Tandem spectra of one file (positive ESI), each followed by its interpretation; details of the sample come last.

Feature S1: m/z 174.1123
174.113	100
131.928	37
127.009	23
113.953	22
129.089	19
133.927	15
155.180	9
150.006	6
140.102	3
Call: Ion formula probably C8H16NO3+. RT = 115 s

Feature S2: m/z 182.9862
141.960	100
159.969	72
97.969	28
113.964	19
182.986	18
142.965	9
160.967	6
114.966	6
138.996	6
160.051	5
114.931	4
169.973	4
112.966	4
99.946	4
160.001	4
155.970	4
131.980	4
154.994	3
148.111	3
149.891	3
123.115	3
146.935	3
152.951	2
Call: Reads as inorganic or metal-containing ion. (p = 0.80). RT = 116 s

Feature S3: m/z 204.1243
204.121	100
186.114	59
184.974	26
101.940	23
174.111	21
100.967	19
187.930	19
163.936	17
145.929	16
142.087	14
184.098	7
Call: Ion formula probably C9H18NO4+. RT = 117 s

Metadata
MS platform: maXis
Run type: blank
Project: skin swabs
Repository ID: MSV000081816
